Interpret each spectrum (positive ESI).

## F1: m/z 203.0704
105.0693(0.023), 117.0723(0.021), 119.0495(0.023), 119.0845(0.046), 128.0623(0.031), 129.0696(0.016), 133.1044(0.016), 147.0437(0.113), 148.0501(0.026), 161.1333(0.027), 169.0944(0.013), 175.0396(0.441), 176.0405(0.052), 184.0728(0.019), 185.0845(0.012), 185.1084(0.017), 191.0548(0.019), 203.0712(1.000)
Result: C12H11O3+; most likely C12H10O3 as [M+H]+. No structure assigned. This scan alone may not settle the call. Observed at 2.1 min.
Annotated peaks: 105.0693 = C8H9+; 119.0495 = C8H7O+; 147.0437 = C9H7O2+; 175.0396 = C10H7O3+; 203.0712 = C12H11O3+ (precursor)

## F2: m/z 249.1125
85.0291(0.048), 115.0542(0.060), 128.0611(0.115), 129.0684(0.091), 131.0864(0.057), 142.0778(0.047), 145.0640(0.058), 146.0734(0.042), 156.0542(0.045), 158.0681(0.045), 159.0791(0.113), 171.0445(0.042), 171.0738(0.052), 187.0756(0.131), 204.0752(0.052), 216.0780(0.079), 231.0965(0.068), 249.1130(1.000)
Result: Ion formula C14H17O4+; adduct and structure open. This scan alone may not settle the call. Observed at 2.1 min.

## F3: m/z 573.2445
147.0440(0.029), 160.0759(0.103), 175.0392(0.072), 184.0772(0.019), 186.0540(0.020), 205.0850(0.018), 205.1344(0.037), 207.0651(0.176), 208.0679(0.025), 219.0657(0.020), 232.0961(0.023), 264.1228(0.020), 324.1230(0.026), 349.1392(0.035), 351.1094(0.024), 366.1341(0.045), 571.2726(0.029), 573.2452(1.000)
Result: C29H37N2O10+; most likely C29H36N2O10 as [M+H]+. No structure assigned. Observed at 2.2 min.
Annotated peaks: 147.0440 = C9H7O2+; 160.0759 = C10H10NO+; 175.0392 = C10H7O3+; 186.0540 = C11H8NO2+; 205.0850 = C12H13O3+; 205.1344 = C12H17N2O+; 207.0651 = C11H11O4+; 219.0657 = C12H11O4+; 232.0961 = C13H14NO3+; 264.1228 = C14H18NO4+; 324.1230 = C19H18NO4+; 349.1392 = C17H21N2O6+; 351.1094 = C20H17NO5+•; 366.1341 = C21H20NO5+; 573.2452 = C29H37N2O10+ (precursor)

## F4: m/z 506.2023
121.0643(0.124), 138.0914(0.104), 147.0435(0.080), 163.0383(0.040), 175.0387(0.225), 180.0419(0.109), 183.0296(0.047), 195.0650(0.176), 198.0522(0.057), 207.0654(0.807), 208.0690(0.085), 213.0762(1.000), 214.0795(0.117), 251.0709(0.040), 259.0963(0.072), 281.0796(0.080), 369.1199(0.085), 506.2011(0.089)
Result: Tentative composition C25H32NO10+. Observed at 2.2 min.
Annotated peaks: 121.0643 = C8H9O+; 138.0914 = C8H12NO+; 147.0435 = C9H7O2+; 175.0387 = C10H7O3+; 180.0419 = C9H8O4+•; 183.0296 = C8H7O5+; 195.0650 = C10H11O4+; 207.0654 = C11H11O4+; 213.0762 = C10H13O5+; 259.0963 = C15H15O4+; 506.2011 = C25H32NO10+ (precursor)

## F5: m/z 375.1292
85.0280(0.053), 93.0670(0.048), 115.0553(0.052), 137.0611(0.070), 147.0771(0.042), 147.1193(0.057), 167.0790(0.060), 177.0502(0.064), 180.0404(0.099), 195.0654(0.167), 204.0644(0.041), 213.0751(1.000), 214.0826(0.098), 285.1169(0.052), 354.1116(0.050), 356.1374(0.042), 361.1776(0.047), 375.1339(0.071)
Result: C16H23O10+; most likely C16H22O10 as [M+H]+. No structure assigned. Observed at 2.3 min.
Annotated peaks: 85.0280 = C4H5O2+; 195.0654 = C10H11O4+; 213.0751 = C10H13O5+

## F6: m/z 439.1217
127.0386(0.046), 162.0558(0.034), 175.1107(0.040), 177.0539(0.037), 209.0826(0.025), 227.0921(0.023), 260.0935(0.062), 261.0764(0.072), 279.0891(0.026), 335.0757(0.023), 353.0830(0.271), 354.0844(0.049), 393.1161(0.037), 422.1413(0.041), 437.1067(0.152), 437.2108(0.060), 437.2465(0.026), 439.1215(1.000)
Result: C18H24NaO11+; most likely C18H24O11 as [M+Na]+. No structure assigned. Class: Tannins. This scan alone may not settle the call. Observed at 2.3 min.
Possible structures for C18H24O11 [M+Na]+ (probability): COc1cc(C(=O)OCC2OC(OC(C)(C)C(=O)O)C(O)C(O)C2O)ccc1O (in silico) (0.17); something else (0.83)
Annotated peaks: 127.0386 = C6H7O3+; 177.0539 = C10H9O3+; 227.0921 = C11H15O5+; 261.0764 = C14H13O5+; 335.0757 = C16H15O8+; 353.0830 = C14H18NaO9+; 393.1161 = C17H22NaO9+; 439.1215 = C18H24NaO11+ (precursor)

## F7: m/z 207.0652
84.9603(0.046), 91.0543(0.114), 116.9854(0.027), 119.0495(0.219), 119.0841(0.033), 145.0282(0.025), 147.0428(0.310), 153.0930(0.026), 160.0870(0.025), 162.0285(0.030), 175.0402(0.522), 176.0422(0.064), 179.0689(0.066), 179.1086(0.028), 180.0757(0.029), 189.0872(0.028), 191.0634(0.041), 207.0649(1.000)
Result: Ion formula C11H11O4+; adduct and structure open. This scan alone may not settle the call. Observed at 2.3 min.

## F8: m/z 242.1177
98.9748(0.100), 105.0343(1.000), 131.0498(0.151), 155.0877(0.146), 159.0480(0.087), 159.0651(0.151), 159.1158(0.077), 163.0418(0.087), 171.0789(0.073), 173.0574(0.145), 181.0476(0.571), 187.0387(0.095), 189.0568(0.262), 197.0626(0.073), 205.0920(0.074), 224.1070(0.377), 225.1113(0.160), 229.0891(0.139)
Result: C15H16NO2+; most likely C15H15NO2 as [M+H]+. No structure assigned. Observed at 2.3 min.

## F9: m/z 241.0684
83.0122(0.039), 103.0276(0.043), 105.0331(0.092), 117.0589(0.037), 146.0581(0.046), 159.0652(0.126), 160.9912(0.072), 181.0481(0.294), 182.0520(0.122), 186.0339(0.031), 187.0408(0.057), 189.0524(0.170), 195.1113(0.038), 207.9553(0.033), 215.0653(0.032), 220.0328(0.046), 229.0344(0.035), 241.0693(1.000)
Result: Tentatively triacetin, CC(=O)OCC(COC(C)=O)OC(C)=O (C9H14O6, [M+Na]+). Observed at 2.4 min.

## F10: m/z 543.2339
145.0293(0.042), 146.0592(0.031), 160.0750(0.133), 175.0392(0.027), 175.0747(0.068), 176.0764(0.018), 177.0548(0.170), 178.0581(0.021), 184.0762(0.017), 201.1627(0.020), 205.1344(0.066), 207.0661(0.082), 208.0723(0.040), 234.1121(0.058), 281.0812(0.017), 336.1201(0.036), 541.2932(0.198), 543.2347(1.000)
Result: Tentative composition C28H35N2O9+. This scan alone may not settle the call. Observed at 2.4 min.
Annotated peaks: 145.0293 = C9H5O2+; 146.0592 = C9H8NO+; 160.0750 = C10H10NO+; 175.0392 = C10H7O3+; 175.0747 = C11H11O2+; 177.0548 = C10H9O3+; 184.0762 = C12H10NO+; 205.1344 = C12H17N2O+; 207.0661 = C11H11O4+; 234.1121 = C13H16NO3+; 281.0812 = C17H13O4+; 336.1201 = C17H20O7+•; 543.2347 = C28H35N2O9+ (precursor)

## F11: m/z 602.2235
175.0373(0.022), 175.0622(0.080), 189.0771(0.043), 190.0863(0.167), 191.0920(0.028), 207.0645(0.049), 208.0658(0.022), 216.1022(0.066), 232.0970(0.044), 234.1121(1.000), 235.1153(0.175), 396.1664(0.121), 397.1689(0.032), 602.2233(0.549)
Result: Tentative composition C30H36NO12+. Observed at 2.4 min.
Annotated peaks: 190.0863 = C11H12NO2+; 207.0645 = C11H11O4+; 216.1022 = C13H14NO2+; 232.0970 = C13H14NO3+; 234.1121 = C13H16NO3+; 396.1664 = C19H26NO8+; 602.2233 = C30H36NO12+ (precursor)

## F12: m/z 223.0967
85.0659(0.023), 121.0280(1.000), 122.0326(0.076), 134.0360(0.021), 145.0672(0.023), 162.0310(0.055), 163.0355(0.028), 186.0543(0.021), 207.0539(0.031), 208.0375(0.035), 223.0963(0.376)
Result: C12H15O4+; most likely C12H14O4 as [M+H]+. No structure assigned. Class: Benzene and substituted derivatives. This scan alone may not settle the call. Observed at 2.4 min.
Annotated peaks: 121.0280 = C7H5O2+; 223.0963 = C12H15O4+ (precursor)

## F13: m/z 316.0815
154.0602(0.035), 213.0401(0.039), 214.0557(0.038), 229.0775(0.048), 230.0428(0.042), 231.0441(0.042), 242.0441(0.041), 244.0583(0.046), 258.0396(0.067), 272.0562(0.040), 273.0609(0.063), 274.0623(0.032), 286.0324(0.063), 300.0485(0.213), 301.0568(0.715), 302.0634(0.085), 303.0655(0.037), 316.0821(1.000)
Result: Tentative composition C16H14NO6+. This scan alone may not settle the call. Observed at 2.5 min.

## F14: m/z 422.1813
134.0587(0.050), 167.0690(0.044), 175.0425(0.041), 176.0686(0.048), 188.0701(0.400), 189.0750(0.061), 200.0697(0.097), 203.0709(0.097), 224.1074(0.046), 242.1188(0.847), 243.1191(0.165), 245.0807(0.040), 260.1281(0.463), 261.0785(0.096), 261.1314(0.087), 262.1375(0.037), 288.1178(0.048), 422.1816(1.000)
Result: Ion formula C21H28NO8+; adduct and structure open. This scan alone may not settle the call. Observed at 2.5 min.

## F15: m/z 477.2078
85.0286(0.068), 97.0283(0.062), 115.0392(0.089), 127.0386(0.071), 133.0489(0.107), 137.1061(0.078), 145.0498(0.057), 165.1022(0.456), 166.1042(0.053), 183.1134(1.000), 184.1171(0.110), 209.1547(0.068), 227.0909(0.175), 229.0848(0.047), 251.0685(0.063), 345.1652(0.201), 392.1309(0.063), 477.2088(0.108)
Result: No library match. No formula scored well. Losses from the precursor: C5H8O4 to 345.1652. By mass alone: 165.1022 C9H13N2O+, 145.0498 C6H9O4+, 127.0386 C6H7O3+, 115.0392 C5H7O3+, 97.0283 C5H5O2+, 85.0286 C4H5O2+. Observed at 2.5 min.

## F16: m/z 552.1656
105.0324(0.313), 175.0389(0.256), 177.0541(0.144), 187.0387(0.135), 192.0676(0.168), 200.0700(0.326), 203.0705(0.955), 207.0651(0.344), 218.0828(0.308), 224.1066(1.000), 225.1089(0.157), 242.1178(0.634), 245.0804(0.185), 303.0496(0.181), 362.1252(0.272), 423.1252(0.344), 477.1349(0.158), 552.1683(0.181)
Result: Tentative composition C24H30N3O10S+. Observed at 2.6 min.
Possible structures for C24H29N3O10S [M+H]+ (probability): CC1(C)Oc2ccc3ccc(=O)oc3c2C(SCC(NC(=O)CCC(N)C(=O)O)C(=O)NCC(=O)O)C1O (in silico) (0.12); something else (0.88)
Annotated peaks: 105.0324 = C5H3N3+•; 175.0389 = C10H7O3+; 177.0541 = C10H9O3+; 192.0676 = C13H8N2+•; 203.0705 = C12H11O3+; 207.0651 = C11H11O4+; 423.1252 = C22H21N3O4S+•; 552.1683 = C24H30N3O10S+ (precursor)

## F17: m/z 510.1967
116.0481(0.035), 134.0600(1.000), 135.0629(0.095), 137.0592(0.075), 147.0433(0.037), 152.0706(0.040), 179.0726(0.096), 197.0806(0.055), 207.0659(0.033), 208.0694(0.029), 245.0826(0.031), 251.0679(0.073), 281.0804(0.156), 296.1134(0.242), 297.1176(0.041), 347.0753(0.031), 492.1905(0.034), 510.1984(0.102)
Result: Tentative composition C24H32NO11+. Observed at 2.6 min.
Annotated peaks: 134.0600 = C8H8NO+; 137.0592 = C8H9O2+; 197.0806 = C10H13O4+; 296.1134 = C14H18NO6+; 510.1984 = C24H32NO11+ (precursor)

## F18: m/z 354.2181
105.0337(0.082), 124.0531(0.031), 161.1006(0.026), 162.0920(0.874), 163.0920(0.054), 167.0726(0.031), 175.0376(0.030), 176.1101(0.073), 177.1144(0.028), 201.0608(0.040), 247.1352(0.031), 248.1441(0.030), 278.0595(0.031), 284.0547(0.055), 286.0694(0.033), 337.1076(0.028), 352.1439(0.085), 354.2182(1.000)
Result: C21H28N3O2+; most likely C21H27N3O2 as [M+H]+. No structure assigned. Class: Benzene and substituted derivatives. Observed at 2.6 min.
Possible structures for C21H27N3O2 [M+H]+ (probability): N-[4-(3-benzamidopropylamino)butyl]benzamide, O=C(NCCCCNCCCNC(=O)c1ccccc1)c1ccccc1 (0.38); N-[4-[3-aminopropyl(benzoyl)amino]butyl]benzamide, NCCCN(CCCCNC(=O)c1ccccc1)C(=O)c1ccccc1 (0.19); CN(CCCN=Cc1ccccc1O)CCCN=Cc1ccccc1O (0.03); something else (0.40)
Annotated peaks: 105.0337 = C7H5O+; 162.0920 = C10H12NO+; 354.2182 = C21H28N3O2+ (precursor)

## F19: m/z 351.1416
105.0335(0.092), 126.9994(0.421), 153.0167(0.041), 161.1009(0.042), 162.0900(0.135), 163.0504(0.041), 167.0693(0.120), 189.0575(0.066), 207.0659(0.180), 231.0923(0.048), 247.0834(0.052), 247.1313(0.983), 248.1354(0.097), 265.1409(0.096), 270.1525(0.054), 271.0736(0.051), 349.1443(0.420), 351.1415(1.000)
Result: Tentative composition C16H24NaO7+. Observed at 2.6 min.
Annotated peaks: 105.0335 = C7H5O+; 126.9994 = C3H4NaO4+; 153.0167 = C5H6NaO4+; 167.0693 = C9H11O3+; 207.0659 = C11H11O4+; 247.1313 = C13H20NaO3+; 265.1409 = C13H22NaO4+; 351.1415 = C16H24NaO7+ (precursor)

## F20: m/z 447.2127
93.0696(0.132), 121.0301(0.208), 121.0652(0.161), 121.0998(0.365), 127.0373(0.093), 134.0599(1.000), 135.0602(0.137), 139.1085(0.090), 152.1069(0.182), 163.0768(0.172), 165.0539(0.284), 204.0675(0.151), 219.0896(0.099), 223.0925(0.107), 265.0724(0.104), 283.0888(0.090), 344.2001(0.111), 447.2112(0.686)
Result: C23H31N2O7+; most likely C23H30N2O7 as [M+H]+. No structure assigned. Class: Benzene and substituted derivatives. This scan alone may not settle the call. Observed at 2.7 min.
Possible structures for C23H30N2O7 [M+H]+ (probability): CNCCc1ccc(OC2OC(COC(=O)c3ccccc3NC)C(O)C(O)C2O)cc1 (in silico) (0.16); something else (0.84)
Annotated peaks: 93.0696 = C7H9+; 121.0652 = C8H9O+; 134.0599 = C8H8NO+; 152.1069 = C9H14NO+; 165.0539 = C9H9O3+; 204.0675 = C14H8N2+•; 223.0925 = C7H15N2O6+

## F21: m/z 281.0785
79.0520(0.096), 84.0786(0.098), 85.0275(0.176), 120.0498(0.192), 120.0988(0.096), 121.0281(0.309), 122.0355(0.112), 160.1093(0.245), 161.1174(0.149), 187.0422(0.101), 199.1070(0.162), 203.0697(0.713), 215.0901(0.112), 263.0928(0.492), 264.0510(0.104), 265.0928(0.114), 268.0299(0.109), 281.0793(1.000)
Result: Tentative composition C15H14NaO4+. Observed at 2.7 min.

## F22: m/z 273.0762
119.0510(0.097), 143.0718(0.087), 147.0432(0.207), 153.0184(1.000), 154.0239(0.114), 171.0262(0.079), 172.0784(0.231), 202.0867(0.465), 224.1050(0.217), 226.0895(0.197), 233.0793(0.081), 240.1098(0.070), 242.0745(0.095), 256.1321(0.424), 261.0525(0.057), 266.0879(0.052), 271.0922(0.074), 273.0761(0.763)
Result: Tentatively naringenin, O=C1CC(c2ccc(O)cc2)Oc2cc(O)cc(O)c21 or a related isomer (C15H12O5, [M+H]+). Observed at 2.7 min.

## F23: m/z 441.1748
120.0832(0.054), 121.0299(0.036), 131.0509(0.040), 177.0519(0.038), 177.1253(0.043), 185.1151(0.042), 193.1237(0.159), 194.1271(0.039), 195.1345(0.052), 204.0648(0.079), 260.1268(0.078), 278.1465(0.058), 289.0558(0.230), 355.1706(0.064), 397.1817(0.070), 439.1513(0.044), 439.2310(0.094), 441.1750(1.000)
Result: Tentative composition C19H30NaO10+. This scan alone may not settle the call. Observed at 2.7 min.

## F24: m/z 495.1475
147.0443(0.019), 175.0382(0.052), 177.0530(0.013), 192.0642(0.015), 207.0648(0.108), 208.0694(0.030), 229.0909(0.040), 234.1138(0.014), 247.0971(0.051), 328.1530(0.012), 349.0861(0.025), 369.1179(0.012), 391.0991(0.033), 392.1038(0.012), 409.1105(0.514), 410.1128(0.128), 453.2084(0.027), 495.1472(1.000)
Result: Likely COc1cc(C=CC(=O)OCC2OC(OC(C)(C)C(=O)O)C(O)C(O)C2O)cc(OC)c1O or a close isomer (C21H28O12, [M+Na]+). Class: Cinnamic acids and derivatives. Observed at 2.7 min.
Possible structures for C21H28O12 [M+Na]+ (probability): COc1cc(C=CC(=O)OCC2OC(OC(C)(C)C(=O)O)C(O)C(O)C2O)cc(OC)c1O (0.71); something else (0.29)
Annotated peaks: 175.0382 = C10H7O3+; 207.0648 = C11H11O4+; 229.0909 = C7H17O8+; 247.0971 = C14H15O4+; 391.0991 = C17H20NaO9+; 409.1105 = C17H22NaO10+; 495.1472 = C21H28NaO12+ (precursor)

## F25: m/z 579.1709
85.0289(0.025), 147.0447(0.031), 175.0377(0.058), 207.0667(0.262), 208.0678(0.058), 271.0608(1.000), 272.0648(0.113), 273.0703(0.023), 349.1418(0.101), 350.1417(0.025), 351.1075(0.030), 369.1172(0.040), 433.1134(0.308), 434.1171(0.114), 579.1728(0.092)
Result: Tentatively Isorhoifolin, CC1OC(OCC2OC(Oc3cc(O)c4c(=O)cc(-c5ccc(O)cc5)oc4c3)C(O)C(O)C2O)C(O)C(O)C1O or a related isomer (C27H30O14, [M+H]+). Observed at 2.7 min.
Possible structures for C27H30O14 [M+H]+ (probability): Isorhoifolin, CC1OC(OCC2OC(Oc3cc(O)c4c(=O)cc(-c5ccc(O)cc5)oc4c3)C(O)C(O)C2O)C(O)C(O)C1O (0.65); something else (0.35)
Annotated peaks: 271.0608 = C15H11O5+; 369.1172 = C17H21O9+; 433.1134 = C21H21O10+; 579.1728 = C27H31O14+ (precursor)

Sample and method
Sample origin: Citrus sinensis
Acquired on: maXis 4G
Preparation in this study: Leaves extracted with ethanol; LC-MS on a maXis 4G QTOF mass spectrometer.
Method: maXis 4G LC-MS
Extract: ethanol
Material: leaf
Dataset: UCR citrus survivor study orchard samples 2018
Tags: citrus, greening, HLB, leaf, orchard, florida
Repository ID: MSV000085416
